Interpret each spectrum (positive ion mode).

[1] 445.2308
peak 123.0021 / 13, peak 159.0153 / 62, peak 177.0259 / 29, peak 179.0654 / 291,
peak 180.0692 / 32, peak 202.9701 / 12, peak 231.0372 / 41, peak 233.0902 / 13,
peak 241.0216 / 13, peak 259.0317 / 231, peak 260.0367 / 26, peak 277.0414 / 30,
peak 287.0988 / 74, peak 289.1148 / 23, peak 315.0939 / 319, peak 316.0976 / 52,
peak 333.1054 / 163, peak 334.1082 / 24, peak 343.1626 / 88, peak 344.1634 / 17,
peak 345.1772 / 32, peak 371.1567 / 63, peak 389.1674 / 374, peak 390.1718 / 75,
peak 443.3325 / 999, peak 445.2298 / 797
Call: Ion formula probably C20H39NaO7P+. RT 7.5 min.

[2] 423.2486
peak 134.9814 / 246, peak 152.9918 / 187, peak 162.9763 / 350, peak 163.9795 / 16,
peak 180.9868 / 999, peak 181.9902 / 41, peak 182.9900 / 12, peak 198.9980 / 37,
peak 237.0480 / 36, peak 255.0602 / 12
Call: Ion formula probably C20H40O7P+. Another ion of the same compound would help confirm this. Much of the strong signal is not assigned to this ion. RT 7.5 min.

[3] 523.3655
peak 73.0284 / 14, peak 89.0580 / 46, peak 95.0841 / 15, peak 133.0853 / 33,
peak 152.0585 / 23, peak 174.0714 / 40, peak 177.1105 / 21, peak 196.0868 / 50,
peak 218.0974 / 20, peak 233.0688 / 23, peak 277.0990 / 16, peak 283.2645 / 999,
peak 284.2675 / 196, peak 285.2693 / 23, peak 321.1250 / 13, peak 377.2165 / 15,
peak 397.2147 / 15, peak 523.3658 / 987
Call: Ion formula probably C28H52NaO7+. RT 8.1 min.
Annotated peaks: 283.2645 C18H35O2+ | 523.3658 precursor

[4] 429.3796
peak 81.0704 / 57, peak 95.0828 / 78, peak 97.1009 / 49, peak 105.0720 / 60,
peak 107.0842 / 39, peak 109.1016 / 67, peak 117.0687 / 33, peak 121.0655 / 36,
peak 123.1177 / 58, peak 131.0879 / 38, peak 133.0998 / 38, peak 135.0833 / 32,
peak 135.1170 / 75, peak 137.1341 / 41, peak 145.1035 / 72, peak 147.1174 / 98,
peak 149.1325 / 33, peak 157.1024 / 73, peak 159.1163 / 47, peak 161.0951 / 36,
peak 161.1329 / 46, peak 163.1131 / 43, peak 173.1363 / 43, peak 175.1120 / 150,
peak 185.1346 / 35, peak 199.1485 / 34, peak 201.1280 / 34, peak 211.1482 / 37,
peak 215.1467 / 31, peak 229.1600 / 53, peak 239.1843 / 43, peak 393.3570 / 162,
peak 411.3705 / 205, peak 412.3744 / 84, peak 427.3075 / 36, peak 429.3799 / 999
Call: Candidate ion formulas, none certain: C23H49N4O3+ (78% of fragment height). Neutral losses: H2O to 411.3705, 2 H2O to 393.3570. Fragments with one fitting formula: 137.1341 C10H17+, 123.1177 C9H15+, 97.1009 C7H13+. RT 9.4 min.

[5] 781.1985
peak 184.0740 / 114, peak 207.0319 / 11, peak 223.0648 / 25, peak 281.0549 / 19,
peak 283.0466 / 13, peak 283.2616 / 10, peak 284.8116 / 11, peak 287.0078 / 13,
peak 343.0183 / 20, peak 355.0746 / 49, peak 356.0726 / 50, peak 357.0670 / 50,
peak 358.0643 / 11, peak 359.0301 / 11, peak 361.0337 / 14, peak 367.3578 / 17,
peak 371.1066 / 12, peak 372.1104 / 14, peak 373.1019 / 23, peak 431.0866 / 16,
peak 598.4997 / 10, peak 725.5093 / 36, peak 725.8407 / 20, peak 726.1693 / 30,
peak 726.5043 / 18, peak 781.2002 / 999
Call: Likely siloxane background ion. A better scan would help confirm this. RT 10.0 min.

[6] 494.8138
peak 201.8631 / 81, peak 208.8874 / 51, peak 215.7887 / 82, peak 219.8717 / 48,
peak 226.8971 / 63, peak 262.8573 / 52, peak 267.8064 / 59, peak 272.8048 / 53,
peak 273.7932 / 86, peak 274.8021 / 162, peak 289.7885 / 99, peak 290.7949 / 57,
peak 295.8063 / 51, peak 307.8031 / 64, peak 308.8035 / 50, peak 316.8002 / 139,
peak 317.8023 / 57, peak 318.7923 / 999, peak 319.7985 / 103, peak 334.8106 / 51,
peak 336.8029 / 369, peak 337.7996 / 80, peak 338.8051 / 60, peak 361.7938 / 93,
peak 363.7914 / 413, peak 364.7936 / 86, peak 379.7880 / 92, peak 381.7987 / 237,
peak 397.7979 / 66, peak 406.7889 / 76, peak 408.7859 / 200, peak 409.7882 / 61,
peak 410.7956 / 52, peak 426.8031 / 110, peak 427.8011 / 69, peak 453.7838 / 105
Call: Likely inorganic or metal-containing ion. RT 10.5 min.

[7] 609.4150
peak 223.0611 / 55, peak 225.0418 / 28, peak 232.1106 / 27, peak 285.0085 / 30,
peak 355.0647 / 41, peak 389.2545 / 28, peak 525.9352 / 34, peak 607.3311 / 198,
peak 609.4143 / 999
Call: Likely siloxane background ion. A better scan would help confirm this. RT 10.5 min.

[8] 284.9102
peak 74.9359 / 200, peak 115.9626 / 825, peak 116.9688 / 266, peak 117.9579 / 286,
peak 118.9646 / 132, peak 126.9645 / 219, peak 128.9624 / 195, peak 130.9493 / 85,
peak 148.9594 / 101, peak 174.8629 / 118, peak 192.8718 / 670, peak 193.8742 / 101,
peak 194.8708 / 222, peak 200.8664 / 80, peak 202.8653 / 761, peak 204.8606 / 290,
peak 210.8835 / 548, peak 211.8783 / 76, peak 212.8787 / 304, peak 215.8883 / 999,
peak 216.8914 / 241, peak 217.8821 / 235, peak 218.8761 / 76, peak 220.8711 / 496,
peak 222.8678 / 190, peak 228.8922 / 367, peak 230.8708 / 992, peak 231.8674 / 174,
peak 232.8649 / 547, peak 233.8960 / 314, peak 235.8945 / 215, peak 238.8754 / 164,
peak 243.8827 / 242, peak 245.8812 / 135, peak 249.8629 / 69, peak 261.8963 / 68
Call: Likely inorganic or metal-containing ion. RT 11.0 min.

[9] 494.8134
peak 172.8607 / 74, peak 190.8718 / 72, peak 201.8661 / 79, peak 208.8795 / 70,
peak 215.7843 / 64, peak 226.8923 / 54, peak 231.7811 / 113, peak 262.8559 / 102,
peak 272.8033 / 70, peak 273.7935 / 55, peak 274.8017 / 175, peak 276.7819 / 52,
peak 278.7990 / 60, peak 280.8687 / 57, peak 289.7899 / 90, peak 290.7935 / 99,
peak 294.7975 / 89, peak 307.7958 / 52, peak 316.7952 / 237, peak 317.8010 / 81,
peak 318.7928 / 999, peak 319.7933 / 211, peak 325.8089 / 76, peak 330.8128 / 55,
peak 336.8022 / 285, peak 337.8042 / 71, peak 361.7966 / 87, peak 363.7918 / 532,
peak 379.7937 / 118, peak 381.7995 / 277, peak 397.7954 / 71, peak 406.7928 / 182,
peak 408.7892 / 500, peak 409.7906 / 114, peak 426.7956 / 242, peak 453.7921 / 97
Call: Likely inorganic or metal-containing ion. RT 11.0 min.

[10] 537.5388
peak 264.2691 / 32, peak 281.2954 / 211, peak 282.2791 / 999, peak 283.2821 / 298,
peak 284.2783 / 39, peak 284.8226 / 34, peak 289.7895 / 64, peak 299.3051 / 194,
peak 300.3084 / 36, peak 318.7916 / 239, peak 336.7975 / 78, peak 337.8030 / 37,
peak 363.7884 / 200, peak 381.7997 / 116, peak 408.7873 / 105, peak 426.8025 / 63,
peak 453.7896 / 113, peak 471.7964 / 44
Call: Tentatively N-[2-(hexadecanoylamino)ethyl]hexadecanamide, CCCCCCCCCCCCCCCC(=O)NCCNC(=O)CCCCCCCCCCCCCCC or a related isomer (C34H68N2O2, [M+H]+). RT 11.4 min.
Annotated peaks: 281.2954 C18H37N2+ | 282.2791 C18H36NO+ | 299.3051 C18H39N2O+
Candidates for C34H68N2O2 [M+H]+, with the chance of each: N-[2-(hexadecanoylamino)ethyl]hexadecanamide, CCCCCCCCCCCCCCCC(=O)NCCNC(=O)CCCCCCCCCCCCCCC: 65% | other: 35%

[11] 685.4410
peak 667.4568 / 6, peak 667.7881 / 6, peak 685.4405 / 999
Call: Ion formula C42H63NaO4P+; adduct and structure open. Another ion of the same compound would help confirm this. RT 11.5 min.

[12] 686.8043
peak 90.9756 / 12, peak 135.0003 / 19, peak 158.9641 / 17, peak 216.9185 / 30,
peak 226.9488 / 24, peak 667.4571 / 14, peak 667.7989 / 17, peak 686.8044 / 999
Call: Likely inorganic or metal-containing ion. RT 11.6 min.

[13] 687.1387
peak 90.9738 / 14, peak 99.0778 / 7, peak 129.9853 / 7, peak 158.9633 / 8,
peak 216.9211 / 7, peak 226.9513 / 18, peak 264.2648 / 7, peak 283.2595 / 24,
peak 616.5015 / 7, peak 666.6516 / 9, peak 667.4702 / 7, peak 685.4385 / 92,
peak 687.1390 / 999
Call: Likely inorganic or metal-containing ion. A better scan would help confirm this. RT 11.6 min.

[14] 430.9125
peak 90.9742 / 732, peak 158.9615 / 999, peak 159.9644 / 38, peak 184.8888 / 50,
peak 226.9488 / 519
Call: Likely inorganic or metal-containing ion. RT 12.1 min.

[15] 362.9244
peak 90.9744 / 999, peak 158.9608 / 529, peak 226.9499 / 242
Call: Likely inorganic or metal-containing ion. RT 12.1 min.

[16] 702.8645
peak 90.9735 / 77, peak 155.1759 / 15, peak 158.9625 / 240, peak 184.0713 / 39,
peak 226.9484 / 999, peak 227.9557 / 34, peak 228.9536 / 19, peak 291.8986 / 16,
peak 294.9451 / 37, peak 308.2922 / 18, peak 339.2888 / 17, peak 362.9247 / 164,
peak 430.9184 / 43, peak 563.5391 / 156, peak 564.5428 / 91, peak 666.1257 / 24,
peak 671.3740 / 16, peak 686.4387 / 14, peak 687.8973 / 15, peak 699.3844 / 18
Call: Likely salt cluster ion: C7H14O21P2Na9+. A better scan would help confirm this. RT 12.2 min.

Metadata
Sample origin: Homo sapiens
Acquired on: maXis
Method: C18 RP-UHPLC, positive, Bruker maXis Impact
Treatment: after probiotic supplement
Material: vaginal swab
Clinical group: pregnant
Dataset: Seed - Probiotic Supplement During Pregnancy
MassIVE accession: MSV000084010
